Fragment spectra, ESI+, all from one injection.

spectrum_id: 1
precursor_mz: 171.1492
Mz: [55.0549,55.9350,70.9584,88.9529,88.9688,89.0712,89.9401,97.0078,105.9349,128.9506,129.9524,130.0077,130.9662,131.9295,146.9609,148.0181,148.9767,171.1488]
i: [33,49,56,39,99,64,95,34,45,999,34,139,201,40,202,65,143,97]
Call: Tentative composition C9H19N2O+. This scan alone may not settle the call. Some main peaks are unassigned, so the spectrum may be mixed. Retention time: 32.6 min.

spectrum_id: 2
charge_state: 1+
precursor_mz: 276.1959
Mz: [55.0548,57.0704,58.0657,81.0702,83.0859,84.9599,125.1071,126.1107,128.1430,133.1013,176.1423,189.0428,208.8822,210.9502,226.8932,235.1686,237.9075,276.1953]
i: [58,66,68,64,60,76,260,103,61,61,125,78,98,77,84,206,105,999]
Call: Tentative composition C17H26NO2+. Retention time: 32.6 min.

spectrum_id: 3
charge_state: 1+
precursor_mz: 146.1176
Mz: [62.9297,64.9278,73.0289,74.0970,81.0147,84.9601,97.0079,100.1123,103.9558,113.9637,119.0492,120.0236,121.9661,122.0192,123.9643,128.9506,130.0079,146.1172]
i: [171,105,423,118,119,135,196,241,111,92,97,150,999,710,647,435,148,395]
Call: Tentative composition C7H16NO2+. Some main peaks are unassigned, so the spectrum may be mixed. Retention time: 32.6 min.

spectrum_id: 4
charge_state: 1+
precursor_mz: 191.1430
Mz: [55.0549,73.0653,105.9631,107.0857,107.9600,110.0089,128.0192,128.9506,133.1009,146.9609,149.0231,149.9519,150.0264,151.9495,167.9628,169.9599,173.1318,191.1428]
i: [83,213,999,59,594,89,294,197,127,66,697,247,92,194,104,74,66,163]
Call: Tentative composition C13H19O+. Some main peaks are unassigned, so the spectrum may be mixed. Retention time: 32.6 min.

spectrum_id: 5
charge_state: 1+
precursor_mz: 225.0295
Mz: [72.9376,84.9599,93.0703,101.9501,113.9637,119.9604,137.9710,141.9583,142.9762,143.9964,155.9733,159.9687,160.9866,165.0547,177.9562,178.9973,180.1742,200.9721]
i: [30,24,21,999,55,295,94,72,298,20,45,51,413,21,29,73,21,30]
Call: Likely inorganic or metal-containing ion. Retention time: 32.6 min.

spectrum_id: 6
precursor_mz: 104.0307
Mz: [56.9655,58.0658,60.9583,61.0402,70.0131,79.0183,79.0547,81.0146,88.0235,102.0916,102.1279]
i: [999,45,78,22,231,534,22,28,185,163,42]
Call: No formula scored well. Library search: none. Retention time: 32.7 min.

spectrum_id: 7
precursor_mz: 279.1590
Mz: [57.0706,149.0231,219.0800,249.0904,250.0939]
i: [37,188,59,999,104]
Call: C16H23O4+; most likely C16H22O4 as [M+H]+. No structure assigned. Some main peaks are unassigned, so the spectrum may be mixed. Retention time: 32.7 min.

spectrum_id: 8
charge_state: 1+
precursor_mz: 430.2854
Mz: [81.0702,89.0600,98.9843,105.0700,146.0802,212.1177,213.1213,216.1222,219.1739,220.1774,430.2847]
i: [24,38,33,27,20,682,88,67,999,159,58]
assignment: [null,null,null,null,null,"C13H14N3+",null,null,"C15H23O+",null,"precursor"]
Call: Tentative composition C28H36N3O+. Retention time: 32.7 min.
Candidates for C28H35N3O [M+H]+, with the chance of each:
  CC(C)(C)c1cc(CNC(=Nc2ccccc2)Nc2ccccc2)cc(C(C)(C)C)c1O (in silico): 0.13
  other: 0.87

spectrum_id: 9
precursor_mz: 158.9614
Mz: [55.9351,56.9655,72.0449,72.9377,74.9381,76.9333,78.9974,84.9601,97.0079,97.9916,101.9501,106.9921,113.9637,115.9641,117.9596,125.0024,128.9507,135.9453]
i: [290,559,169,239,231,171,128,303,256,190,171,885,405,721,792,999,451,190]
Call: Likely inorganic or metal-containing ion. Retention time: 32.7 min.

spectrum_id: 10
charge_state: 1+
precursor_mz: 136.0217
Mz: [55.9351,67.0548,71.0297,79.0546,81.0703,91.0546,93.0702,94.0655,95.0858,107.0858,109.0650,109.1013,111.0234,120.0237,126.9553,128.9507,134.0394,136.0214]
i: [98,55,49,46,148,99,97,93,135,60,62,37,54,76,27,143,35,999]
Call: No formula scored well. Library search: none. Retention time: 32.7 min.

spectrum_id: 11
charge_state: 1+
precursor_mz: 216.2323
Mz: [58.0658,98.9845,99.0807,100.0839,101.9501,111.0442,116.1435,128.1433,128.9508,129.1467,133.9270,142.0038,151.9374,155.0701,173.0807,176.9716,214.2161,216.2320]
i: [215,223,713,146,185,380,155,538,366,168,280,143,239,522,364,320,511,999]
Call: C13H30NO+; most likely C13H29NO as [M+H]+. No structure assigned. Retention time: 32.7 min.

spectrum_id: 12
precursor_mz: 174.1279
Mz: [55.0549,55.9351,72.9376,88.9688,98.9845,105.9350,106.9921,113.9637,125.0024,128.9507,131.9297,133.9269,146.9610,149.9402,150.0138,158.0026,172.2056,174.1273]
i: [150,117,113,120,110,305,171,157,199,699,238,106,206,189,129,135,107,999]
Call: No formula scored well. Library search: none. Retention time: 32.7 min.

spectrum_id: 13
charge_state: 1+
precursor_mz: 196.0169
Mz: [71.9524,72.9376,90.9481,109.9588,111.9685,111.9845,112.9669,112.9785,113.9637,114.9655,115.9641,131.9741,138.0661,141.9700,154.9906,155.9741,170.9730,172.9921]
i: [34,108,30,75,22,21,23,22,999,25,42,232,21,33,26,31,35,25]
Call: Likely inorganic or metal-containing ion. Retention time: 32.7 min.

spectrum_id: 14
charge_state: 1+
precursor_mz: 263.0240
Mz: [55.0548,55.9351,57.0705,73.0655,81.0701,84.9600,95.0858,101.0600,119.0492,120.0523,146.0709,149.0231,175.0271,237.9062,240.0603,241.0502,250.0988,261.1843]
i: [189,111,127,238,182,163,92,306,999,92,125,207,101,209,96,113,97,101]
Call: Low-mass fragments fit 101.0600 C5H9O2+, 95.0858 C7H11+, 81.0701 C6H9+. No formula scored well. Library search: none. Retention time: 32.8 min.

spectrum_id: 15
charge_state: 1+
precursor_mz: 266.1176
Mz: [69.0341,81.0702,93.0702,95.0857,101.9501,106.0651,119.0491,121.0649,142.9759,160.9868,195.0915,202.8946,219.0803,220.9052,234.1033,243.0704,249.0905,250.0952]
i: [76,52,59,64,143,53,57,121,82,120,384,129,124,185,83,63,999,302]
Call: Ion formula C17H16NO2+; adduct and structure open. Retention time: 32.8 min.

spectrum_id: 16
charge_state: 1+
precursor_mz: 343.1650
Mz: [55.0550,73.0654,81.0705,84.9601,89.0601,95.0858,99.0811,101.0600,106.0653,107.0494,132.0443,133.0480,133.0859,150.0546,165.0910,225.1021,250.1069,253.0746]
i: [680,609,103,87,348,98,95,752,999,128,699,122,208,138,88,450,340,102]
assignment: ["C4H7+","C4H9O+","C6H9+",null,null,"C7H11+","C6H11O+","C5H9O2+","C7H8N+","C7H7O+","C8H6NO+",null,null,"C8H8NO2+","C10H13O2+","C14H13N2O+","C13H16NO4+","C15H11NO3+•"]
Call: C19H23N2O4+; most likely C19H22N2O4 as [M+H]+. No structure assigned. Retention time: 32.8 min.
Candidates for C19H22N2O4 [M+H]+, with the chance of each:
  CCOC(=O)Nc1ccc(Cc2ccc(NC(=O)OCC)cc2)cc1: 0.29
  CCOC(=O)Nc1ccccc1Cc1ccccc1NC(=O)OCC: 0.05
  O=CNc1ccc(Cc2ccc(NC(=O)OCCCCO)cc2)cc1: 0.03
  other: 0.63

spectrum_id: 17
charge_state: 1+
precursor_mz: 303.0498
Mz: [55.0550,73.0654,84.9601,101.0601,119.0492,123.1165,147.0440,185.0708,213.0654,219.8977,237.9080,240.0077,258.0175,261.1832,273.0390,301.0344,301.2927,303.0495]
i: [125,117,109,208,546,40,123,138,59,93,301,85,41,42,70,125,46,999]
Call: Ion formula C15H11O7+; adduct and structure open. Retention time: 32.8 min.

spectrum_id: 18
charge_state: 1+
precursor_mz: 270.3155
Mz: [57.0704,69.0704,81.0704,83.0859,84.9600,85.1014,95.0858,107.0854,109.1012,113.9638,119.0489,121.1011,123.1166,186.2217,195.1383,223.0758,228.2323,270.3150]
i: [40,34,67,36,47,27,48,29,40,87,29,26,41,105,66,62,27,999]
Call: Ion formula C18H40N+; adduct and structure open. Retention time: 32.8 min.

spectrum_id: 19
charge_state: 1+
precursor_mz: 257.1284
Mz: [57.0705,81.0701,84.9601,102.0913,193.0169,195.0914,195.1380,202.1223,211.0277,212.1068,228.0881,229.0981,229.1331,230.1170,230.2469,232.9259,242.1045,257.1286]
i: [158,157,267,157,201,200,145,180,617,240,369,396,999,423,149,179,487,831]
assignment: ["C4H9+","C6H9+",null,"C5H12NO+",null,"C13H11N2+",null,"C13H16NO+",null,"C14H14NO+",null,"C13H13N2O2+","C14H17N2O+","C14H16NO2+",null,null,"C14H14N2O2+•","precursor"]
Call: Tentative composition C15H17N2O2+. Retention time: 32.8 min.

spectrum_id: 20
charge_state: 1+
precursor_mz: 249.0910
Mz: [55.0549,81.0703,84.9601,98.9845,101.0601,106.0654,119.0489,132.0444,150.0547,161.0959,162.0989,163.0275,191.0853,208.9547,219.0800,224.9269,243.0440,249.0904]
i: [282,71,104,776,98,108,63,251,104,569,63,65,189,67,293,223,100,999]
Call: Ion formula C17H13O2+; adduct and structure open. This scan alone may not settle the call. Retention time: 32.8 min.

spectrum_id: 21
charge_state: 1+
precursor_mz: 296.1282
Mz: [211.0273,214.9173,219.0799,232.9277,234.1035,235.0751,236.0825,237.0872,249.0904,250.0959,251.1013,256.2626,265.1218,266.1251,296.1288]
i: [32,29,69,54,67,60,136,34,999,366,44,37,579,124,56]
assignment: [null,null,"C16H11O+",null,null,"C16H11O2+","C16H12O2+•",null,"C17H13O2+",null,null,null,null,null,"precursor"]
Call: Tentative composition C18H18NO3+. Retention time: 32.9 min.

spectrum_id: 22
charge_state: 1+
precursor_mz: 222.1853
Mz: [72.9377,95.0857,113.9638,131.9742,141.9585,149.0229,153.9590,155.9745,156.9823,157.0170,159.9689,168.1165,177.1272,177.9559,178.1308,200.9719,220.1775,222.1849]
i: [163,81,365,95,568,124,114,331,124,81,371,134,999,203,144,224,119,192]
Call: Ion formula C14H24NO+; adduct and structure open. Some main peaks are unassigned, so the spectrum may be mixed. Retention time: 32.9 min.

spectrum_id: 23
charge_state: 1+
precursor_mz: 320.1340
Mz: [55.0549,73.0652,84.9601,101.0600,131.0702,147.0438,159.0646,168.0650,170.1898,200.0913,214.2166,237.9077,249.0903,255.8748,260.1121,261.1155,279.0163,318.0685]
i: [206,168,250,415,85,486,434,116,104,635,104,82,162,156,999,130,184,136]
assignment: ["C4H7+","C4H9O+",null,"C5H9O2+","C6H11O3+","C9H7O2+","C7H11O4+","C8H10NO3+",null,"C9H14NO4+",null,null,null,null,null,null,null,null]
Call: C13H22NO8+; most likely C13H21NO8 as [M+H]+. No structure assigned. Retention time: 32.9 min.

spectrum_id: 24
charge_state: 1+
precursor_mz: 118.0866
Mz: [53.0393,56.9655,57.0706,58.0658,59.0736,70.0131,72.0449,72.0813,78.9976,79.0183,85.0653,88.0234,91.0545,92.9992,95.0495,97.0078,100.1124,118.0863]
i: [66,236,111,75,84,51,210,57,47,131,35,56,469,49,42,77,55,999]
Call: Tentative composition C5H12NO2+. Retention time: 33.0 min.

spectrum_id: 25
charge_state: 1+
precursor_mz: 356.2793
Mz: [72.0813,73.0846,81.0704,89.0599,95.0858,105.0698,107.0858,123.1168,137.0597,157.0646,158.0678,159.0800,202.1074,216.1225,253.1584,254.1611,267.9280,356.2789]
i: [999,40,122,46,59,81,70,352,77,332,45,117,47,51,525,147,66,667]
assignment: ["C4H10N+",null,"C6H9+",null,"C7H11+","C8H9+","C8H11+","C9H15+","C8H9O2+","C11H9O+",null,"C11H11O+","C9H16NO4+","C10H18NO4+",null,null,null,"precursor"]
Call: C20H38NO4+; most likely C20H37NO4 as [M+H]+. No structure assigned. Retention time: 33.0 min.
Candidates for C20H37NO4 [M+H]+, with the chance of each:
  COC(=O)CCCCCCCC(=O)OC1CC(C)(C)N(C)C(C)(C)C1: 0.10
  other: 0.90

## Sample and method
Species: Nelumbo nucifera
Acquired on: Q Exactive
Study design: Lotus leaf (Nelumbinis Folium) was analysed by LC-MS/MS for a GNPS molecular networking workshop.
Method: Q Exactive
Material: leaf
Project: Workshop molecular network
MassIVE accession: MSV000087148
